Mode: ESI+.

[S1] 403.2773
81.0705  4 <C6H9+>
83.0861  2
93.0704  3
95.0860  4 <C7H11+>
97.1017  4
107.0860  3
109.1015  4
123.1170  5 <C9H15+>
125.0963  6 <C8H13O+>
133.1015  3
187.1329  4
217.1432  7 <C11H21O4+ loss of C9H18N2O2>
226.2165  100 <C14H28NO+ loss of C6H11NO5>
227.2198  20
229.1425  2
240.2321  60 <C15H30NO+ loss of C5H9NO5>
241.2355  13
243.1586  4
270.2426  17 <C16H32NO2+ loss of C4H7NO4>
271.2460  4
385.2615  2
Annotation: Tentative composition C20H39N2O6+. Elutes at 252 s.
Structure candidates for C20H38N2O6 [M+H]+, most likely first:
- CCCCCCCCCCCC(=O)N(CCO)CCN(CC(=O)O)CC(=O)O: 0.28
- CCCCCCCCCCCC(=O)NCCN(CCOCC(=O)O)CC(=O)O: 0.10
- not listed: 0.62

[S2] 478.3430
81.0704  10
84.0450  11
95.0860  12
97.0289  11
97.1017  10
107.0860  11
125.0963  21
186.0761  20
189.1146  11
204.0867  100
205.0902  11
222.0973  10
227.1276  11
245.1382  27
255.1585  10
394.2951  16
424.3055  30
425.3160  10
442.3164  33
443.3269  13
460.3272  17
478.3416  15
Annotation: By mass alone: 125.0963 C8H13O+, 107.0860 C8H11+, 97.1017 C7H13+, 97.0289 C5H5O2+, 95.0860 C7H11+, 84.0450 C4H6NO+, 81.0704 C6H9+. Formula: undetermined. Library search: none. Elutes at 267 s.

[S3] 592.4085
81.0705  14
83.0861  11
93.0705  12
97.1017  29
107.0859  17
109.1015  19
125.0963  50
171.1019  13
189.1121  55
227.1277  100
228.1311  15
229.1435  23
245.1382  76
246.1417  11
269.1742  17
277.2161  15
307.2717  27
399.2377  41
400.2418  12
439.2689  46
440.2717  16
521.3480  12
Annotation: By mass alone: 171.1019 C9H15O3+, 125.0963 C8H13O+, 109.1015 C8H13+, 107.0859 C8H11+, 97.1017 C7H13+, 93.0705 C7H9+, 83.0861 C6H11+, 81.0705 C6H9+. Formula: undetermined. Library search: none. Elutes at 269 s.

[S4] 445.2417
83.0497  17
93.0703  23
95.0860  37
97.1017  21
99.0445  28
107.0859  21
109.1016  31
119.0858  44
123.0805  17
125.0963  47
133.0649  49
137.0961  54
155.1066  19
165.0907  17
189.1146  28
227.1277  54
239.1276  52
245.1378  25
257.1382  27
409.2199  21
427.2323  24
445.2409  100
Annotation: Precursor loses H2O to 427.2323, 2 H2O to 409.2199. Candidate ion formulas, none certain: C22H37O9+ 0.75; C20H38NaO9+ 0.09. Under C22H37O9+: fragment formulas: 427.2323 C22H35O8+, 257.1382 C13H21O5+, 245.1378 C12H21O5+, 239.1276 C13H19O4+, 227.1277 C12H19O4+, 165.0907 C10H13O2+, 155.1066 C9H15O2+, 137.0961 C9H13O+, 133.0649 C9H9O+, 125.0963 C8H13O+, 123.0805 C8H11O+, 119.0858 C9H11+, 109.1016 C8H13+, 107.0859 C8H11+, 99.0445 C5H7O2+, 97.1017 C7H13+, 95.0860 C7H11+, 93.0703 C7H9+, 83.0497 C5H7O+. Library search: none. Elutes at 248 s.

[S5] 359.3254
120.1021  4
183.1741  2
240.2320  100 <C15H30NO+ loss of C5H13NO2>
241.2353  20
359.3264  11 <precursor>
Annotation: Likely CCCCCCCCCCCC(=O)NCCC[N+](C)(C)CC(O)CO or a close isomer (C20H43N2O3, [M]+). Likely class: Fatty Acyls. Elutes at 257 s.
Structure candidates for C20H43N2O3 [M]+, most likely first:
- CCCCCCCCCCCC(=O)NCCC[N+](C)(C)CC(O)CO: 0.74
- not listed: 0.26

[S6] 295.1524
81.0704  13 <C6H9+>
93.0703  13 <C7H9+>
95.0496  19 <C6H7O+>
95.0859  12 <C7H11+>
99.0809  11 <C6H11O+ loss of C8H13NaO4>
107.0495  100 <C7H7O+ loss of C7H17NaO4>
107.0858  13 <C8H11+ loss of C6H13NaO5>
109.0652  9 <C7H9O+ loss of C7H15NaO4>
109.1017  11 <C8H13+ loss of C6H11NaO5>
113.0236  12 <C5H5O3+ loss of C9H19NaO2>
121.1013  9 <C9H13+ loss of C5H11NaO5>
125.0962  9 <C8H13O+ loss of C6H11NaO4>
133.0649  52 <C9H9O+ loss of C5H15NaO4>
133.1013  10 <C10H13+ loss of C4H11NaO5>
151.1116  11 <C10H15O+ loss of C4H9NaO4>
165.1275  13 <C11H17O+ loss of C3H7NaO4>
177.0545  25
195.1379  22 <C12H19O2+ loss of C2H5NaO3>
277.1478  21
277.1837  10
277.2201  12
295.1562  47
Annotation: Tentative composition C14H24NaO5+. Another ion of the same compound would help confirm this. Elutes at 253 s.

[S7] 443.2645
79.0548  16 <C6H7+>
81.0705  18 <C6H9+>
93.0703  16 <C7H9+>
95.0861  23 <C7H11+>
97.1016  24 <C7H13+>
99.0444  19 <C5H7O2+>
107.0859  32 <C8H11+>
109.1015  14 <C8H13+>
119.0857  15 <C9H11+>
121.1028  13
125.0963  36 <C8H13O+>
135.1169  31 <C10H15+>
145.1013  18 <C11H13+>
149.0597  41 <C9H9O2+>
163.0753  26 <C10H11O2+>
163.1117  50 <C11H15O+>
217.1434  98 <C11H21O4+>
218.1470  14
227.1275  100 <C12H19O4+>
228.1308  13
283.1533  32 <C15H23O5+ loss of C8H16O3>
425.2528  30 <C23H37O7+ loss of H2O>
Annotation: Ion C23H39O8+, likely [M+H]+ of C23H38O8; structure open. Elutes at 254 s.

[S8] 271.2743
95.0860  3
109.1015  2
183.1742  3
240.2320  100 <C15H30NO+ loss of CH5N>
241.2353  20
254.2476  13 <C16H32NO+ loss of NH3>
255.2510  3
271.2741  41 <precursor>
Annotation: Tentatively N-[3-(methylamino)propyl]dodecanamide, CCCCCCCCCCCC(=O)NCCCNC or a related isomer (C16H34N2O, [M+H]+). Elutes at 266 s.
Structure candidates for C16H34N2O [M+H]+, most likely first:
- N-[3-(methylamino)propyl]dodecanamide, CCCCCCCCCCCC(=O)NCCCNC: 0.66
- not listed: 0.34

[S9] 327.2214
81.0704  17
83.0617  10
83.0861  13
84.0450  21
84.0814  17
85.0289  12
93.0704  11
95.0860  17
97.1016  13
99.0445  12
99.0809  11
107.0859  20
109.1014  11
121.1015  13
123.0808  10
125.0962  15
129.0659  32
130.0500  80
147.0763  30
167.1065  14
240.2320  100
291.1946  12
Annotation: By mass alone: 125.0962 C8H13O+, 123.0808 C8H11O+, 121.1015 C9H13+, 109.1014 C8H13+, 107.0859 C8H11+, 99.0809 C6H11O+, 99.0445 C5H7O2+, 97.1016 C7H13+, 95.0860 C7H11+, 93.0704 C7H9+, 85.0289 C4H5O2+, 84.0814 C5H10N+, 84.0450 C4H6NO+, 83.0861 C6H11+, 81.0704 C6H9+. Possible markers: 84.0814 (lysine or pipecolate immonium), 84.0450 (glutamate or glutamine fragment). Formula: undetermined. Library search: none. Elutes at 256 s.

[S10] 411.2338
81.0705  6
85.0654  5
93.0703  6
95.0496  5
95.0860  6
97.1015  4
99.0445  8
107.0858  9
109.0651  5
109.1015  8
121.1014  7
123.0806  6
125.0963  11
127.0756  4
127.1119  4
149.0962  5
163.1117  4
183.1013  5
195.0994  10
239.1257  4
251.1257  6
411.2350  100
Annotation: By mass alone: 127.1119 C8H15O+, 127.0756 C7H11O2+, 125.0963 C8H13O+, 123.0806 C8H11O+, 121.1014 C9H13+, 109.1015 C8H13+, 109.0651 C7H9O+, 107.0858 C8H11+, 99.0445 C5H7O2+, 97.1015 C7H13+, 95.0860 C7H11+, 95.0496 C6H7O+, 93.0703 C7H9+, 85.0654 C5H9O+, 81.0705 C6H9+. Candidate ion formulas, none certain: C20H36NaO7+ 0.09. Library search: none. Elutes at 247 s.

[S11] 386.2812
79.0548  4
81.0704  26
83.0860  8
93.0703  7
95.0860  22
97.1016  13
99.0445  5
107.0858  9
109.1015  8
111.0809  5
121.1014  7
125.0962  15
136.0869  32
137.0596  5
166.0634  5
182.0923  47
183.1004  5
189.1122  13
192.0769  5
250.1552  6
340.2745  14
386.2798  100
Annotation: By mass alone: 136.0869 C7H10N3+, 125.0962 C8H13O+, 121.1014 C9H13+, 111.0809 C7H11O+, 109.1015 C8H13+, 107.0858 C8H11+, 99.0445 C5H7O2+, 97.1016 C7H13+, 95.0860 C7H11+, 93.0703 C7H9+, 83.0860 C6H11+, 81.0704 C6H9+, 79.0548 C6H7+. Candidate ion formulas, none certain: C23H36N3O2+ 0.31. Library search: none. Elutes at 246 s.

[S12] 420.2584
81.0706  16 <C6H9+>
83.0861  26 <C6H11+>
95.0860  61 <C7H11+>
97.1016  31 <C7H13+>
107.0859  20 <C8H11+>
109.1014  26 <C8H13+>
111.0807  18 <C7H11O+>
121.1013  15 <C9H13+>
123.0418  26
125.0962  53 <C8H13O+>
175.0969  24 <C8H15O4+>
189.1119  48 <C9H17O4+>
213.1120  49 <C11H17O4+>
215.1278  39 <C11H19O4+>
227.1275  85 <C12H19O4+ loss of C8H19NO4>
228.1343  15
229.1430  31 <C12H21O4+ loss of C8H17NO4>
231.1221  29 <C11H19O5+ loss of C9H19NO3>
245.1381  54 <C12H21O5+ loss of C8H17NO3>
385.2220  100 <C20H33O7+ loss of H2O + NH3>
386.2256  27
403.2868  20
Annotation: Tentative composition C20H38NO8+. Elutes at 247 s.

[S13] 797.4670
85.0289  28 <C4H5O2+>
91.0394  19 <C3H7O3+>
95.0860  38 <C7H11+>
107.0859  23 <C8H11+>
109.1015  40 <C8H13+>
121.1014  19 <C9H13+>
135.1168  22 <C10H15+>
141.0182  100 <C6H5O4+>
145.0495  19 <C6H9O4+>
149.1325  21 <C11H17+>
159.0289  19 <C6H7O5+>
163.0601  28 <C6H11O5+>
177.1638  23 <C13H21+>
189.1639  24 <C14H21+>
201.1636  19 <C15H21+>
203.1793  48 <C15H23+>
217.1952  25 <C16H25+>
229.1951  21 <C17H25+>
423.3620  86 <C30H47O+>
424.3650  32
441.3725  68 <C30H49O2+>
442.3761  22
Annotation: Tentatively Soyasaponin III, CC1(C)CC(O)C2(C)CCC3(C)C(=CCC4C5(C)CCC(OC6OC(C(=O)O)C(O)C(O)C6OC6OC(CO)C(O)C(O)C6O)C(C)(CO)C5CCC43C)C2C1 or a related isomer (C42H68O14, [M+H]+). Elutes at 265 s.
Structure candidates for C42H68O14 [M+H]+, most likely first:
- Soyasaponin III, CC1(C)CC(O)C2(C)CCC3(C)C(=CCC4C5(C)CCC(OC6OC(C(=O)O)C(O)C(O)C6OC6OC(CO)C(O)C(O)C6O)C(C)(CO)C5CCC43C)C2C1: 0.29
- not listed: 0.71

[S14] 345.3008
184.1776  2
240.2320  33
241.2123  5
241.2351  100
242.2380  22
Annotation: Tentative composition C19H39N2O3+. The selected precursor is its M+2 isotope peak. Elutes at 260 s.

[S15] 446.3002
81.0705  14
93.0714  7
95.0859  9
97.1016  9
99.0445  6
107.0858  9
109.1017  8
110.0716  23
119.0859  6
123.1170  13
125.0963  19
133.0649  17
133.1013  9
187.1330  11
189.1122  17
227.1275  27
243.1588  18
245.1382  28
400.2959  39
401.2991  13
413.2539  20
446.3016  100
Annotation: Precursor loses CH2O2 to 400.2959. Candidate ion formulas, none certain: C25H40N3O4+ 0.55. The first would be C25H39N3O4 as [M+H]+. Under C25H40N3O4+: assigned ions: 400.2959 C24H38N3O2+, 243.1588 C13H23O4+, 227.1275 C12H19O4+, 189.1122 C9H17O4+, 187.1330 C10H19O3+, 133.1013 C10H13+, 133.0649 C9H9O+, 125.0963 C8H13O+, 123.1170 C9H15+, 119.0859 C9H11+, 110.0716 C5H8N3+, 109.1017 C8H13+, 107.0858 C8H11+, 99.0445 C5H7O2+, 97.1016 C7H13+, 95.0859 C7H11+, 81.0705 C6H9+. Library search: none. Elutes at 262 s.

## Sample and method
Organism: Homo sapiens
Acquired on: Q Exactive
Preparation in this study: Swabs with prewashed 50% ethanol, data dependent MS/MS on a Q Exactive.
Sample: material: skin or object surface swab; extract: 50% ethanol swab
Title: MS Group 4 Person 4.1 through 4.4
